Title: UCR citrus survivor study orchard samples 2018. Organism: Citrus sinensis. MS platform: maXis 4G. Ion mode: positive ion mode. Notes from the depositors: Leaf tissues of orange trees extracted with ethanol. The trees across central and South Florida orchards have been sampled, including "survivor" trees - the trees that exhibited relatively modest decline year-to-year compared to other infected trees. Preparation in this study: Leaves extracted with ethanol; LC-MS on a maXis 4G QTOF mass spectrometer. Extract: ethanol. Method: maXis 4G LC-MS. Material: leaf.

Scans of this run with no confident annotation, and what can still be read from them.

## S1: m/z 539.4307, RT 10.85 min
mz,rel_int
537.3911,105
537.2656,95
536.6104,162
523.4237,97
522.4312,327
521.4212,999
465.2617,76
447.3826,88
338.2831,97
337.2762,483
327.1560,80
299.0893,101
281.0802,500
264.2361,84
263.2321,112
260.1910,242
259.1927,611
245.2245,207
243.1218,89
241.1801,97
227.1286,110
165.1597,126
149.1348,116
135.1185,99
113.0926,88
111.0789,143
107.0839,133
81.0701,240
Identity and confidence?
Ion formula probably C32H59O6+. This scan alone may not settle the call.

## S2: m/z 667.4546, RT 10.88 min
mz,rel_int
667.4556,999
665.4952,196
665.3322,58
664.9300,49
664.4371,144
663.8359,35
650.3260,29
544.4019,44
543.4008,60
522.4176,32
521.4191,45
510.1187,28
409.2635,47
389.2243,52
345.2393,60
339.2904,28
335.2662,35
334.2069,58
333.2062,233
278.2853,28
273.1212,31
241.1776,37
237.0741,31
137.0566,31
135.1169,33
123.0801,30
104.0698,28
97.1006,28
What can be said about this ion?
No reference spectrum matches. No formula scored well. By mass alone: 135.1169 C10H15+, 123.0801 C8H11O+, 97.1006 C7H13+.

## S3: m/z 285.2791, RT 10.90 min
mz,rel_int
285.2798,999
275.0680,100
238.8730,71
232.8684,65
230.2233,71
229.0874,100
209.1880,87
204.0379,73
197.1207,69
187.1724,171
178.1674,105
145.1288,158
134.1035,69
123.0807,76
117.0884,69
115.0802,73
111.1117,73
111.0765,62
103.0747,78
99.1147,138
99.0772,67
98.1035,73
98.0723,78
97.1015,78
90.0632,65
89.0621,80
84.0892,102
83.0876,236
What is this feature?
Ion formula probably C18H37O2+.

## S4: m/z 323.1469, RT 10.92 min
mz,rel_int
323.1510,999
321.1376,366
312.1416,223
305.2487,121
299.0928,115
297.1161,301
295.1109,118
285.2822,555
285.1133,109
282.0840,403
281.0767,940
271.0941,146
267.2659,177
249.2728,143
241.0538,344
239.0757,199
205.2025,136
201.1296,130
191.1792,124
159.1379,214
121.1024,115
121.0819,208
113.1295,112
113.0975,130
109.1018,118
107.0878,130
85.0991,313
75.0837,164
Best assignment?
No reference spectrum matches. No formula scored well. By mass alone: 159.1379 C9H19O2+.

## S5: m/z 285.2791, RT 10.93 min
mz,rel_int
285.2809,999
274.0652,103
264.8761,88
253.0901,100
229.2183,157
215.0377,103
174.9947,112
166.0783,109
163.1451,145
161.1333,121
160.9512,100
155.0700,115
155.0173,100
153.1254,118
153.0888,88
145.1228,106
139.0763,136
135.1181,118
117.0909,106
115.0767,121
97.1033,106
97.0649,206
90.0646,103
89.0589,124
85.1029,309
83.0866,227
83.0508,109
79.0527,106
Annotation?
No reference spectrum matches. No formula scored well. By mass alone: 117.0909 C6H13O2+.

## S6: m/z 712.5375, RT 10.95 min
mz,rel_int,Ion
696.5413,58,
695.5321,367,C40H73NO8+•
694.5244,573,C40H72NO8+ (loss of H2O)
694.4376,34,
550.4869,36,
534.4768,115,
533.4785,253,
532.4738,698,C34H62NO3+ (loss of C6H12O6)
515.4587,133,
514.4615,100,C34H60NO2+ (loss of C6H14O7)
502.4585,66,
278.2459,222,
272.2604,41,
262.2434,42,
261.2386,208,
260.2379,999,C18H30N+
248.2381,152,C17H30N+
243.2074,73,
232.2095,32,
231.2099,96,C17H27+
122.0965,66,C8H12N+
119.0851,51,C9H11+
117.0702,46,C9H9+
108.0798,49,C7H10N+
94.0609,36,
Identity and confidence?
Tentatively the lipid HexCer 34:3;O3 (C40H73NO9, [M+H]+). Estimated probability 0.58.

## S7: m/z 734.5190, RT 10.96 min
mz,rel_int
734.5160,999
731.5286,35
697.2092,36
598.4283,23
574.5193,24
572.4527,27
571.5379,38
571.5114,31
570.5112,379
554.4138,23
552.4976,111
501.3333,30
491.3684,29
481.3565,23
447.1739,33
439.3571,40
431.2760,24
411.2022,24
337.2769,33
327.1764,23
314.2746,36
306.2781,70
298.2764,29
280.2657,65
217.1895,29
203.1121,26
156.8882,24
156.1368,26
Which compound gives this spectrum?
The ion is C40H73NNaO9+. Another ion of the same compound would help confirm this.

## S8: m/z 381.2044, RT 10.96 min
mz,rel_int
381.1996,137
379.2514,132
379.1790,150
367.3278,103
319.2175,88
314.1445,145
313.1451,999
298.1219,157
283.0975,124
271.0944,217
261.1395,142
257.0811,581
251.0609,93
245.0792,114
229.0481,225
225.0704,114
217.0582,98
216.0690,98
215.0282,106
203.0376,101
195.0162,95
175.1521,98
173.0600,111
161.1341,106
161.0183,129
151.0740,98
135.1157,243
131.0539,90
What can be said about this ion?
Ion formula probably C22H30NaO4+. This scan alone may not settle the call.

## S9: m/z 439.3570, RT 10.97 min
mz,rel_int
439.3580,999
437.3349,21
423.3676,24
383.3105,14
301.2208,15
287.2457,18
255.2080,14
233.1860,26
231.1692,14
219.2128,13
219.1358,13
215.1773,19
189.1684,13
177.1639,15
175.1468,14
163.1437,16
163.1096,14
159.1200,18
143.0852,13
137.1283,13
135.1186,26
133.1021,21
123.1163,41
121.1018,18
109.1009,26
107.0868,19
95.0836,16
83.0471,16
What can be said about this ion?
The ion is C30H47O2+.

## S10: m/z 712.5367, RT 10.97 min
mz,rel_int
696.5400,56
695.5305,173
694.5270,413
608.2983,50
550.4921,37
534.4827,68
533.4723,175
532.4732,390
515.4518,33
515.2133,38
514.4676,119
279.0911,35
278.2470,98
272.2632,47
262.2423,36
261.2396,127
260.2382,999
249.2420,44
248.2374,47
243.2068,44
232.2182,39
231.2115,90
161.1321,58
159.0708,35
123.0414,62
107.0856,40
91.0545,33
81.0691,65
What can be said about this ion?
The ion is C40H74NO9+.

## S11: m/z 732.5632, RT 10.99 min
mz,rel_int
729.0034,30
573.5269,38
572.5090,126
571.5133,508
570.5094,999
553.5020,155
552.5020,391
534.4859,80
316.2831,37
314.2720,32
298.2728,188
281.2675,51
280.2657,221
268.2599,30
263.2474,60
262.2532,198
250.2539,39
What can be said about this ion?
Ion formula probably C40H78NO10+. This scan alone may not settle the call.

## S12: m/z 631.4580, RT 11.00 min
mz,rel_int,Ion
631.4547,739,precursor
629.3624,78,
629.2984,102,
629.2673,109,
615.4534,77,
614.4543,442,C38H62O6+•
613.4466,808,C38H61O6+ (loss of H2O)
373.1068,78,
372.1071,81,
371.1112,126,
351.2152,232,C20H31O5+
338.2842,90,
337.2741,596,C21H37O3+
278.1852,256,
277.1808,808,
249.1818,114,
231.1785,145,
223.0656,146,
187.1468,90,
171.1185,100,
157.0864,88,C8H13O3+
151.0782,97,
147.1184,154,
145.0998,97,
139.0679,81,
138.0626,135,
137.0598,999,C8H9O2+
95.0869,114,
Annotation?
Ion formula probably C38H63O7+. Estimated probability 0.56.

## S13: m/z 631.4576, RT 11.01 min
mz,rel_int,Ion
631.4573,569,precursor
615.4497,87,
614.4492,313,
613.4470,399,C38H61O6+ (loss of H2O)
371.1004,104,
355.0697,64,
352.2249,108,C20H32O5+•
351.2158,364,C20H31O5+
338.2845,86,
337.2742,549,C21H37O3+
299.0592,111,
295.1913,66,
285.0152,66,
278.1846,185,
277.1786,999,
249.1833,191,
231.1744,155,C16H23O+
225.0441,66,
223.0598,77,C11H11O5+
203.1802,96,C15H23+
179.1029,56,
175.1125,102,C12H15O+
163.1118,55,C11H15O+
138.0628,59,
137.0597,828,C8H9O2+
133.1017,89,C10H13+
123.1149,95,
111.0445,66,C6H7O2+
What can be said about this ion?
Ion formula probably C38H63O7+. Estimated probability 0.56.

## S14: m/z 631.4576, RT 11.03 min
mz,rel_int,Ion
631.4541,358,precursor
614.4506,191,
613.4471,393,C38H61O6+ (loss of H2O)
371.0990,85,
355.0663,73,
351.2142,115,
337.2746,215,C21H37O3+
299.0588,63,
278.1824,98,
277.1790,653,C17H25O3+
267.0004,152,
249.1837,101,
231.1754,144,
225.0433,130,
224.0642,56,
223.0604,70,C11H11O5+
207.0308,72,
189.1252,61,
175.1112,54,C12H15O+
161.0945,67,
151.0772,70,
149.0970,70,C10H13O+
147.1149,100,
138.0620,80,
137.0595,999,C8H9O2+
135.1126,51,
133.1032,61,
81.0695,70,C6H9+
Which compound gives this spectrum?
Ion formula probably C38H63O7+. Estimated probability 0.56.

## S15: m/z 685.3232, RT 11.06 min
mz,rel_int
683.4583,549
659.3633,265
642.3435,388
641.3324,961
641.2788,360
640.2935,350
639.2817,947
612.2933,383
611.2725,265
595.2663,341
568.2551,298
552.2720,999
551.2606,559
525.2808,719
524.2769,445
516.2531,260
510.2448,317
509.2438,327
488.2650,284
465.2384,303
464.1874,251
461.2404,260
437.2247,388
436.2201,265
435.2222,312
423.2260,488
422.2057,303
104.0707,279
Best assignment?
Ion formula probably C37H49O12+. Another ion of the same compound would help confirm this.

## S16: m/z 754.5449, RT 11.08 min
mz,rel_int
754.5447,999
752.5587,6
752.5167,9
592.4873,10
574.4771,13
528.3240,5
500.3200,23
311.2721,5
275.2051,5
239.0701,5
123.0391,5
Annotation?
Tentatively the lipid HexCer 34:1;O4 (C40H77NO10, [M+Na]+).

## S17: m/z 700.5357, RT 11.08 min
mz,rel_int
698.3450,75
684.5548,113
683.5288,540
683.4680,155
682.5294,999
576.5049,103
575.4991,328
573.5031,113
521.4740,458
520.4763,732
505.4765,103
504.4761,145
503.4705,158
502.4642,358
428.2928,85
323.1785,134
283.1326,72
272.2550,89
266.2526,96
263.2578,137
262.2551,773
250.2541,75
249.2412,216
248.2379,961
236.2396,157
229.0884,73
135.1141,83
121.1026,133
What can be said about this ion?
The ion is C39H74NO9+. This scan alone may not settle the call.

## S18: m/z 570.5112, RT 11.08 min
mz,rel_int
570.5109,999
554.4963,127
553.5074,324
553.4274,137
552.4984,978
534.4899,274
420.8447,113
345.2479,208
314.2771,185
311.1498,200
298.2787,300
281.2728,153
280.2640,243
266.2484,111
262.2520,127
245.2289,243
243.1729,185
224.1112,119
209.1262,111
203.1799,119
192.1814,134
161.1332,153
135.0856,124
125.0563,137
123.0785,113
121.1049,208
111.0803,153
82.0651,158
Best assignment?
Ion formula probably C34H68NO5+. This scan alone may not settle the call.

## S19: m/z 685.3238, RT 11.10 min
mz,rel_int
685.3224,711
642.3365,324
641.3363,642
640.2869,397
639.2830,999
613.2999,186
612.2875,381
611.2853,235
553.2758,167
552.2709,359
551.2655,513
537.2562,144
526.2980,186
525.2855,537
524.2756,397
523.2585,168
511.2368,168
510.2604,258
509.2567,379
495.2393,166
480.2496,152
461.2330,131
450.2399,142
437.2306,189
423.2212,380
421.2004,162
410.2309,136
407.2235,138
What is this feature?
Ion formula probably C37H49O12+. Another ion of the same compound would help confirm this.
